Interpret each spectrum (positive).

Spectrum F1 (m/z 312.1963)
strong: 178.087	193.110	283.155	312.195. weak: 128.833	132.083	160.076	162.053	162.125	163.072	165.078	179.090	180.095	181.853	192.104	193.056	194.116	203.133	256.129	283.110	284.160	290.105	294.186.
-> Formula candidates: C20H26NO2+, score 0.95. The first would be C20H25NO2 as [M+H]+. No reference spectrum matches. RT = 3.3 min

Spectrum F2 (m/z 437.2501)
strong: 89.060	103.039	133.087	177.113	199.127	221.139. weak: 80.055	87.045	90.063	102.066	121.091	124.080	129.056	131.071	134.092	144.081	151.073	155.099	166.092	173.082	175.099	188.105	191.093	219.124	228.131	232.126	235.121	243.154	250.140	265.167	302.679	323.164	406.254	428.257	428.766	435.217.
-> Low-mass fragments fit 144.081 C10H10N+, 129.056 C6H9O3+, 103.039 C4H7O3+, 102.066 C3H8N3O+, 89.060 C4H9O2+, 87.045 C4H7O2+. Formula: undetermined. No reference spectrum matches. RT = 3.3 min

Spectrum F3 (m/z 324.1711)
strong: 251.119 [C16H15N2O+ loss of C3H7NO]	252.126 [C16H16N2O+•]	324.171 [C19H22N3O2+ (precursor)]. weak: 87.043	117.092	181.014	211.098	221.099	235.089	236.095	237.077	237.103 [C15H13N2O+ loss of C4H9NO]	241.049	249.102	253.132	279.113 [C17H15N2O2+ loss of C2H7N]	280.121	283.744	298.045.
-> Tentatively COc1ccc(-c2nc3ccc(C)cn3c2CC(=O)N(C)C)cc1 or a related isomer (C19H21N3O2, [M+H]+). Likely class: Azoles. RT = 3.3 min.
Chance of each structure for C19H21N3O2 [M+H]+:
- 13% COc1ccc(-c2nc3ccc(C)cn3c2CC(=O)N(C)C)cc1
- 6% Cc1ccc(-c2[nH]c3cc(=O)c(C)cn3c2CC(=O)N(C)C)cc1
- 5% Cc1ccc(-c2nc3c(O)cc(C)cn3c2CC(=O)N(C)C)cc1
- 76% none of these

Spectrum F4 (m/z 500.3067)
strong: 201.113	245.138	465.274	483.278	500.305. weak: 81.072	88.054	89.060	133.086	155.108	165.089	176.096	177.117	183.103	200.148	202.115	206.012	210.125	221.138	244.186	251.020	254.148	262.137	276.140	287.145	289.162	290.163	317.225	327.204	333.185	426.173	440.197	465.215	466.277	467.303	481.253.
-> Losses from the precursor: H2O + NH3 to 465.274. Low-mass fragments fit 89.060 C4H9O2+. Formula: undetermined. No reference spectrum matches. RT = 3.5 min

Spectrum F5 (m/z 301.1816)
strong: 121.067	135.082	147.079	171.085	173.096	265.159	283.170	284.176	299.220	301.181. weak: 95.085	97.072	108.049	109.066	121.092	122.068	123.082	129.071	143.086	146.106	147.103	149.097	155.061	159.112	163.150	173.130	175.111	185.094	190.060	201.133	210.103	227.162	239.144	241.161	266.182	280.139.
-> Ion formula probably C19H25O3+. This scan alone may not settle the call. RT = 3.6 min

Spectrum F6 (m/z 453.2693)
strong: 215.128 [C11H19O4+]	435.258 [C21H39O9+ loss of H2O]. weak: 89.060 [C4H9O2+]	95.046	102.069	107.085	109.034	122.989	124.084	130.076	133.088	146.096	147.117	149.096	166.089	173.134	177.113 [C8H17O4+]	189.117	197.115	199.125	216.130	231.090	236.162	237.136	243.151	259.150	272.161	299.239	324.156	326.177	347.208 [C17H31O7+]	355.021	391.272	424.186	434.401	436.263.
-> Ion C21H41O10+, likely [M+H]+ of C21H40O10; structure open. RT = 3.7 min.
Chance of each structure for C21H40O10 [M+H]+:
- 20% O=C(O)CCCCCCCC(=O)OCCOCCOCCOCCOCCOCCO (in silico)
- 80% none of these

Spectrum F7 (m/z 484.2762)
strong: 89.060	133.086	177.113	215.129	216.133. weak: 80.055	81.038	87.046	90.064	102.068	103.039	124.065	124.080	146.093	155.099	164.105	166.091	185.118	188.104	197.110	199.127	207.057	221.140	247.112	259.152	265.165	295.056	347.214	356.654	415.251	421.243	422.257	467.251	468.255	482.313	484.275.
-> Low-mass fragments fit 103.039 C4H7O3+, 89.060 C4H9O2+. Formula: undetermined. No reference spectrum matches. RT = 3.7 min

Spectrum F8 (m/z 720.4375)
strong: 201.113 [C10H17O4+]	289.167 [C14H25O6+]	720.439 [C32H66NO16+ (precursor)]. weak: 87.046	87.081	89.060 [C4H9O2+]	90.063	102.068	118.098	133.086	177.112	183.101	184.102	191.071	202.115	203.119	227.132	245.139 [C12H21O5+]	255.098	255.163	265.165 [C12H25O6+]	303.175	333.197	377.214 [C25H29O3+]	396.133	421.229	428.984	494.298	537.287	646.714	685.405 [C32H61O15+ loss of H2O + NH3]	687.418	703.406	704.424	716.963	718.915.
-> Ion C32H66NO16+, likely [M+NH4]+ of C32H62O16; structure open. RT = 3.7 min.
Chance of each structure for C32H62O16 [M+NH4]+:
- 8% O=C(CCCCCCC(=O)OCCOCCOCCOCCOCCOCCO)OCCOCCOCCOCCOCCOCCO (in silico)
- 8% O=C(O)CCCCCCC(=O)OCCOCCOCCOCCOCCOCCOCCOCCOCCOCCOCCOCCO (in silico)
- 84% none of these

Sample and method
Sample origin: Homo sapiens
MS platform: maXis impact HD
Method: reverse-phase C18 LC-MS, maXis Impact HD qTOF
Material: stool (fecal swab)
Extract: 90% ethanol-water
Study: American Gut Phase 1 - Metabolomics
